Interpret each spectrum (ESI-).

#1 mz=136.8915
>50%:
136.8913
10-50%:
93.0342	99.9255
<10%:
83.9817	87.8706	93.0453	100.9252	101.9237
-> Reads as inorganic or metal-containing ion. This scan alone may not settle the call. Elutes at 94 s. Collision energy 35.

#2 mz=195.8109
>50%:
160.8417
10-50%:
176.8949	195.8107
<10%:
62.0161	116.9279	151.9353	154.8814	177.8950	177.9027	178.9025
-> Reads as inorganic or metal-containing ion. Elutes at 94 s. Collision energy 35.

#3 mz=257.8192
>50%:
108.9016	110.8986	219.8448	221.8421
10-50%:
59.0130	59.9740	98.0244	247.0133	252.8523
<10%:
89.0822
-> Reads as inorganic or metal-containing ion. Elutes at 95 s. Collision energy 35.

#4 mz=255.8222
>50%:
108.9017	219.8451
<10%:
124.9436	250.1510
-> Reads as inorganic or metal-containing ion. The spectrum may be mixed. Elutes at 95 s. Collision energy 35.

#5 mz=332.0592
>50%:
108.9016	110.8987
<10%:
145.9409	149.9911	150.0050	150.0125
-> Reads as inorganic or metal-containing ion. The spectrum may be mixed. Elutes at 95 s. Collision energy 35.

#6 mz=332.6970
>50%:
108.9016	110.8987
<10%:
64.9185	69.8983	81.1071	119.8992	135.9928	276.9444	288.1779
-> Reads as inorganic or metal-containing ion. The spectrum may be mixed. Elutes at 96 s. Collision energy 35.

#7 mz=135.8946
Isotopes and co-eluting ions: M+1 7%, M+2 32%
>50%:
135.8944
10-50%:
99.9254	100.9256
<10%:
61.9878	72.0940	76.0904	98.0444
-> Reads as inorganic or metal-containing ion. This scan alone may not settle the call. Elutes at 97 s. Collision energy 35.

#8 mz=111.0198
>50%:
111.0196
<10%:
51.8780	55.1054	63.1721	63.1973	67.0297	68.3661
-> Composition C4H3N2O2-; not identified further. This scan alone may not settle the call. The spectrum may be mixed. Elutes at 98 s. Collision energy 35.

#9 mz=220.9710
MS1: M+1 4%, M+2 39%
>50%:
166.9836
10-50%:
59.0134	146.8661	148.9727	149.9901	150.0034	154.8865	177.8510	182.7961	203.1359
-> Reads as inorganic or metal-containing ion. This scan alone may not settle the call. Elutes at 98 s. Collision energy 35.

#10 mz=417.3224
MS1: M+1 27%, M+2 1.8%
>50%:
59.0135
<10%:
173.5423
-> Composition C23H45O6-; not identified further. Elutes at 99 s. Collision energy 35.

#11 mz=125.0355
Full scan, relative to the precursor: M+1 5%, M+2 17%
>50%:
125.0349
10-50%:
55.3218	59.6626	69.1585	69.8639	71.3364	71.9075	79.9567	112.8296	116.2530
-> Tentative composition C5H5N2O2-. This scan alone may not settle the call. Some main peaks are unassigned, so the spectrum may be mixed. Elutes at 100 s. Collision energy 35.

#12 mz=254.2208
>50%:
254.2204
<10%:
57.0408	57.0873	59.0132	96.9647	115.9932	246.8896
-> Tentative composition C16H29O2-. What was isolated is the M+1 isotope of that ion. Elutes at 100 s. Collision energy 35.

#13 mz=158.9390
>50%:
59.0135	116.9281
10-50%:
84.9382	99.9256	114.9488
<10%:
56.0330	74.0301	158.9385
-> Reads as inorganic or metal-containing ion. Elutes at 100 s. Collision energy 35.

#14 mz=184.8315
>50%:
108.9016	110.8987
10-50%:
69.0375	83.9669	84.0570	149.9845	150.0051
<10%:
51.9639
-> Reads as inorganic or metal-containing ion. Elutes at 100 s. Collision energy 35.

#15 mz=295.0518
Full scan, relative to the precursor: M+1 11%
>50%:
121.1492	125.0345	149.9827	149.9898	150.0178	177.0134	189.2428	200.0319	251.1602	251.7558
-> Tentative composition C10H14ClN2O6-. What was isolated is the M+2 isotope of that ion. Elutes at 102 s. Collision energy 35.

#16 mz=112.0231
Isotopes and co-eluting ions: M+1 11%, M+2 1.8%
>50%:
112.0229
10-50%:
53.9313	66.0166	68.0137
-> Tentative composition C4H3N2O2-. What was isolated is the M+1 isotope of that ion. Elutes at 103 s. Collision energy 35.

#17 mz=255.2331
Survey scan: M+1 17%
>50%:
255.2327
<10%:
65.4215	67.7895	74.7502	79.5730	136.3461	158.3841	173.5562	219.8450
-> Tentative composition C16H31O2-. This scan alone may not settle the call. Elutes at 104 s. Collision energy 35.

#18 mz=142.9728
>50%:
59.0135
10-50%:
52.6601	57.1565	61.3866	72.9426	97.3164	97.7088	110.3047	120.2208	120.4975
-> Reads as inorganic or metal-containing ion. This scan alone may not settle the call. The spectrum may be mixed. Elutes at 105 s. Collision energy 35.

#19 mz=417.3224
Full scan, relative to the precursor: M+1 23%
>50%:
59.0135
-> Composition C23H45O6-; not identified further. Elutes at 105 s. Collision energy 35.

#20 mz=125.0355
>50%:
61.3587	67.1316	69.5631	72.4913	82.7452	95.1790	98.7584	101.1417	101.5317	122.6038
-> Tentative composition C5H5N2O2-. This scan alone may not settle the call. Some main peaks are unassigned, so the spectrum may be mixed. Elutes at 105 s. Collision energy 35.

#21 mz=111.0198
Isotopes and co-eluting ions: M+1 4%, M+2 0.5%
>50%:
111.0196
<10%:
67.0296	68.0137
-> Ion C4H3N2O2-, likely [M-H]- of C4H4N2O2; structure open. This scan alone may not settle the call. Elutes at 106 s. Collision energy 35.
Ranked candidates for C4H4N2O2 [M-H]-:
- Uracil, O=c1cc[nH]c(=O)[nH]1, p=0.29
- O=C1C=CC(=NO)N1, p=0.12
- Cellocidin, NC(=O)C#CC(N)=O, p=0.05
- none of these, p=0.54

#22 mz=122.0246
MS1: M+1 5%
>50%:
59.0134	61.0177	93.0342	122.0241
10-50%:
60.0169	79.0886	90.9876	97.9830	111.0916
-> Tentative composition C6H4NO2-. This scan alone may not settle the call. Elutes at 107 s. Collision energy 35.

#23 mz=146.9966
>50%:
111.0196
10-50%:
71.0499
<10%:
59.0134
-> Ion C4H4ClN2O2-, likely [M-H]- of C4H5ClN2O2; structure open. This scan alone may not settle the call. The spectrum may be mixed. Elutes at 107 s. Collision energy 35.

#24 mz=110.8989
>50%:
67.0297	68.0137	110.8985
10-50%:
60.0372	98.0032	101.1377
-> No annotation. The spectrum may be mixed. Elutes at 108 s. Collision energy 35.

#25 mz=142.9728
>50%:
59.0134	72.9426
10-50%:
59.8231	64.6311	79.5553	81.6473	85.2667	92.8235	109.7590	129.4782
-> Reads as inorganic or metal-containing ion. This scan alone may not settle the call. The spectrum may be mixed. Elutes at 110 s. Collision energy 35.

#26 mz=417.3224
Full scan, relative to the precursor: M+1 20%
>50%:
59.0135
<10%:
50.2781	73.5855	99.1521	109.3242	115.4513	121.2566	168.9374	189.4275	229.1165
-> Tentative composition C23H45O6-. Elutes at 111 s. Collision energy 35.

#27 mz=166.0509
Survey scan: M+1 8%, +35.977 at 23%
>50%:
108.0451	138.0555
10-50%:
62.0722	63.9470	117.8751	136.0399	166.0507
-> [M-H]- of C8H9NO3; best candidate, uncertain: Pyridoxal, Cc1ncc(CO)c(C=O)c1O. Elutes at 112 s. Collision energy 35.
Ranked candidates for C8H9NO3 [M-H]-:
- Pyridoxal, Cc1ncc(CO)c(C=O)c1O, p=0.51
- 3-hydroxy-5-(hydroxymethyl)-4-methylpyridine-2-carbaldehyde, Cc1c(CO)cnc(C=O)c1O, p=0.04
- none of these, p=0.45

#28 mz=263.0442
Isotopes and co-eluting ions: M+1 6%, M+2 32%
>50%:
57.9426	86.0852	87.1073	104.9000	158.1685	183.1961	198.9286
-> Reads as inorganic or metal-containing ion. This scan alone may not settle the call. Elutes at 116 s. Collision energy 35.

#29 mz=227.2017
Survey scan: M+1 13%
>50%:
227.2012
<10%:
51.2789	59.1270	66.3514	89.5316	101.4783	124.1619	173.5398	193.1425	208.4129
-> Tentative composition C14H27O2-. This scan alone may not settle the call. Elutes at 117 s. Collision energy 35.

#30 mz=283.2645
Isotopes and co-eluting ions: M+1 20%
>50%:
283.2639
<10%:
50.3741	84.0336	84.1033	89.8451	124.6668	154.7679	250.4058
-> Tentative composition C18H35O2-. This scan alone may not settle the call. Elutes at 119 s. Collision energy 35.

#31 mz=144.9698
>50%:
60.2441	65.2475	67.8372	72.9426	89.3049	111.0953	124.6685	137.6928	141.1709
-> Reads as inorganic or metal-containing ion. This scan alone may not settle the call. Elutes at 119 s. Collision energy 35.

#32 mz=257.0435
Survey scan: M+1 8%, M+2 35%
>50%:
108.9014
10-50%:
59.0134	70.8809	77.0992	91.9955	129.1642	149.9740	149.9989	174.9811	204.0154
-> Reads as inorganic or metal-containing ion. This scan alone may not settle the call. Elutes at 122 s. Collision energy 35.

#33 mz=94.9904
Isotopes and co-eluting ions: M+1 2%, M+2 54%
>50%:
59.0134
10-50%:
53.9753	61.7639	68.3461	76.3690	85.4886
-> Composition C2H4ClO2-; not identified further. This scan alone may not settle the call. Some main peaks are unassigned, so the spectrum may be mixed. Elutes at 123 s. Collision energy 35.

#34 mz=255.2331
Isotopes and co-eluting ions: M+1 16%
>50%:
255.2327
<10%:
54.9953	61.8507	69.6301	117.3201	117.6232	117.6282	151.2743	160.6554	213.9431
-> Tentative composition C16H31O2-. This scan alone may not settle the call. Elutes at 124 s. Collision energy 35.

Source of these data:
Sample origin: Vibrio cholerae
MS platform: Thermo Fusion Orbitrap
Material: bacterial cells
Strain: N16961 background
Method: hilic neg
Sample: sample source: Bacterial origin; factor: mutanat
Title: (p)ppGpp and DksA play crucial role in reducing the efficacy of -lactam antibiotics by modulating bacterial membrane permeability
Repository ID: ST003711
